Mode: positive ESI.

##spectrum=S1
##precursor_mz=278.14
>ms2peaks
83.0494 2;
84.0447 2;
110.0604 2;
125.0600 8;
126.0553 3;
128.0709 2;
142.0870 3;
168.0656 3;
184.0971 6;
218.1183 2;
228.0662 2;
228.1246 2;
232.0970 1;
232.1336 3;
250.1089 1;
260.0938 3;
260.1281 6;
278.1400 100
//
Small ions: 142.0870 C7H12NO2+, 128.0709 C6H10NO2+, 126.0553 C6H8NO2+, 125.0600 C7H9O2+, 110.0604 C6H8NO+, 84.0447 C4H6NO+, 83.0494 C5H7O+. Commonly read as 84.0447 (glutamate or glutamine fragment), though other structures fit. No confident formula. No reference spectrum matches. Observed at 1.7 min.

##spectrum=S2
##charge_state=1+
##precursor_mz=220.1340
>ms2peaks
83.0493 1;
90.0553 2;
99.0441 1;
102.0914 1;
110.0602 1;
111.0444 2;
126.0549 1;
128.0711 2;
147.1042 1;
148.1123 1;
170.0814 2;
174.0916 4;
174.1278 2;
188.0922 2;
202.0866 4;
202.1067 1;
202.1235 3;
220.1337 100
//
Small ions: 174.1278 C12H16N+, 148.1123 C10H14N+, 128.0711 C6H10NO2+, 111.0444 C6H7O2+, 110.0602 C6H8NO+, 102.0914 C5H12NO+, 99.0441 C5H7O2+, 90.0553 C3H8NO2+, 83.0493 C5H7O+. No confident formula. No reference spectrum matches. Observed at 1.9 min.

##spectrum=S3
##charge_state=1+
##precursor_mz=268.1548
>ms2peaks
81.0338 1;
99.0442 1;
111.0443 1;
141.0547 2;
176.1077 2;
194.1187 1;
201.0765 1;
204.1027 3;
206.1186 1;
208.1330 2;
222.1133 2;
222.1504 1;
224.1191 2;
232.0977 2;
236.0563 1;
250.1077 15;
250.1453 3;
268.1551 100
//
Small ions: 141.0547 C7H9O3+, 111.0443 C6H7O2+, 99.0442 C5H7O2+, 81.0338 C5H5O+. No confident formula. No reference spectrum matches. Observed at 1.9 min.

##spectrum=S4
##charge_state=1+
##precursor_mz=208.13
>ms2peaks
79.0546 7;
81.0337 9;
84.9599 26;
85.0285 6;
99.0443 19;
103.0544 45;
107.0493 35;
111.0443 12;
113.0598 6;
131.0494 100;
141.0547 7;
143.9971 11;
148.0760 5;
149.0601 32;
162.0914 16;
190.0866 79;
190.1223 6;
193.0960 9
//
Small ions: 113.0598 C6H9O2+, 99.0443 C5H7O2+, 85.0285 C4H5O2+. No confident formula. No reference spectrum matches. Observed at 1.8 min.

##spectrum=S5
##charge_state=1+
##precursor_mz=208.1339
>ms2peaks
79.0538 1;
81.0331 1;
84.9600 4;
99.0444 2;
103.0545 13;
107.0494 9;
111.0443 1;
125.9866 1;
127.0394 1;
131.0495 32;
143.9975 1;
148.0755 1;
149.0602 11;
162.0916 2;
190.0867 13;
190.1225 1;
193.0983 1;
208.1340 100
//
Small ions: 107.0494 C7H7O+, 103.0545 C8H7+, 99.0444 C5H7O2+. No confident formula. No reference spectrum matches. Observed at 1.9 min.

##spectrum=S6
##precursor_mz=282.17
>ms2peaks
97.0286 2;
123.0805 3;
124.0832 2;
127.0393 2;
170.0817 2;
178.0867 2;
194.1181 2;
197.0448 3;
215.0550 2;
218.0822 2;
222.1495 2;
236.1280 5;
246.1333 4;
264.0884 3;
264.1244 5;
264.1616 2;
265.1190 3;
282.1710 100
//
Small ions: 170.0817 C8H12NO3+, 127.0393 C6H7O3+, 123.0805 C8H11O+, 97.0286 C5H5O2+. No confident formula. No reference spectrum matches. Observed at 1.9 min.

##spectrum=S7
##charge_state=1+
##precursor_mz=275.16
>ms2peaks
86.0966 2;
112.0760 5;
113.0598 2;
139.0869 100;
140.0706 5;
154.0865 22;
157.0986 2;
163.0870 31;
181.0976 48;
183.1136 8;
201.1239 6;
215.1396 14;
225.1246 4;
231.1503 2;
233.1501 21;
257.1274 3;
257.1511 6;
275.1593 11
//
Small ions: 154.0865 C8H12NO2+, 139.0869 C7H11N2O+. No confident formula. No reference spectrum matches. Observed at 1.8 min.

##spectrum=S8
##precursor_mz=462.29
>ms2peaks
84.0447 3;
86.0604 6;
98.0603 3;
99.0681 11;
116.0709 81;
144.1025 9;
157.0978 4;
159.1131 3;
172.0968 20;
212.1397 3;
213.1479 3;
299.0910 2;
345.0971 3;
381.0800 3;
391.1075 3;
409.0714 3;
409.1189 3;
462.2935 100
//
Small ions: 144.1025 C7H14NO2+, 116.0709 C5H10NO2+, 86.0604 C4H8NO+. No confident formula. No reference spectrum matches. Observed at 1.7 min.

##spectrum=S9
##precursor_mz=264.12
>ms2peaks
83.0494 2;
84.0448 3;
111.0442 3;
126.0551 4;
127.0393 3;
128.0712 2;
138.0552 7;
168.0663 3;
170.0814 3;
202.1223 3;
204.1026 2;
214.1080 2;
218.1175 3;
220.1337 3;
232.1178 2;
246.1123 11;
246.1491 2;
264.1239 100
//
Small ions: 170.0814 C8H12NO3+, 168.0663 C8H10NO3+, 138.0552 C7H8NO2+, 128.0712 C6H10NO2+, 127.0393 C6H7O3+, 126.0551 C6H8NO2+, 111.0442 C6H7O2+, 84.0448 C4H6NO+, 83.0494 C5H7O+. Commonly read as 84.0448 (glutamate or glutamine fragment), though other structures fit. No confident formula. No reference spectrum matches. Observed at 1.7 min.

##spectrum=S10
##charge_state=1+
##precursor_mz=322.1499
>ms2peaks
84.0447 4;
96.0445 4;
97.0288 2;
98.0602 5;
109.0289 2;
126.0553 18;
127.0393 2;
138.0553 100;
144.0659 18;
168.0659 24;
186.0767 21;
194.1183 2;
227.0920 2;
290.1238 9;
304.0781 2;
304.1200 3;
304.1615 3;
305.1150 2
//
Small ions: 144.0659 C6H10NO3+, 126.0553 C6H8NO2+. No confident formula. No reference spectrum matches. Observed at 1.8 min.

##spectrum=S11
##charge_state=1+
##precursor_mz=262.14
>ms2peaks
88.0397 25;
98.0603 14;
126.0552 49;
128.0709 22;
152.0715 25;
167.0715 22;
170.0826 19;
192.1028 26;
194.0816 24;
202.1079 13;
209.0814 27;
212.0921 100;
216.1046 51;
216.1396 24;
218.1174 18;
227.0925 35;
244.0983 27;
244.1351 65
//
Small ions: 128.0709 C6H10NO2+, 126.0552 C6H8NO2+, 98.0603 C5H8NO+, 88.0397 C3H6NO2+. No confident formula. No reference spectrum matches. Observed at 1.7 min.

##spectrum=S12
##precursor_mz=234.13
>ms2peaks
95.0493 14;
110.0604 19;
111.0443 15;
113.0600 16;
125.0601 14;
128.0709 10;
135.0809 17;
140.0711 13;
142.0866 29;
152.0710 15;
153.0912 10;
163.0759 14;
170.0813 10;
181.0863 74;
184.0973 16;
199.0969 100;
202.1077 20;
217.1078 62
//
No confident formula. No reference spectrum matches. Observed at 1.8 min.

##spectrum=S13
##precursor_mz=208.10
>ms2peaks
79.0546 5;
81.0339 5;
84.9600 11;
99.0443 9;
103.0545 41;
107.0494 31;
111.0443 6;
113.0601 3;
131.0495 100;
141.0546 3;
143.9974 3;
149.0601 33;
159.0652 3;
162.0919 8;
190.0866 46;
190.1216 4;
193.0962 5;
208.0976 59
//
No confident formula. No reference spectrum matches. Observed at 1.8 min.

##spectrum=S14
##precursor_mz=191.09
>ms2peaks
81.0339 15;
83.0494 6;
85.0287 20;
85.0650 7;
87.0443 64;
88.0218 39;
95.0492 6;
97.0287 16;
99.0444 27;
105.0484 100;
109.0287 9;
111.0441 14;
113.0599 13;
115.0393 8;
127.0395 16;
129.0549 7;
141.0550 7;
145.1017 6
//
Small ions: 145.1017 C11H13+, 129.0549 C6H9O3+, 115.0393 C5H7O3+, 113.0599 C6H9O2+, 99.0444 C5H7O2+, 87.0443 C4H7O2+, 85.0650 C5H9O+, 85.0287 C4H5O2+, 83.0494 C5H7O+. No confident formula. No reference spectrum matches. Observed at 1.7 min.

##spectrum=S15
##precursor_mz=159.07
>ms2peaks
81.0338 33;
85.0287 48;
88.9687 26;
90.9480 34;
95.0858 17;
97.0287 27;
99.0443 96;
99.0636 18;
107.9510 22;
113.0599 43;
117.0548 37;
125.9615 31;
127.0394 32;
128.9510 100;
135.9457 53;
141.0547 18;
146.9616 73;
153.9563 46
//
Likely inorganic or metal-containing ion. A better scan would help confirm this. Observed at 1.7 min.

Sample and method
Source given for the study: environmental samples
Acquired on: Q Exactive
Study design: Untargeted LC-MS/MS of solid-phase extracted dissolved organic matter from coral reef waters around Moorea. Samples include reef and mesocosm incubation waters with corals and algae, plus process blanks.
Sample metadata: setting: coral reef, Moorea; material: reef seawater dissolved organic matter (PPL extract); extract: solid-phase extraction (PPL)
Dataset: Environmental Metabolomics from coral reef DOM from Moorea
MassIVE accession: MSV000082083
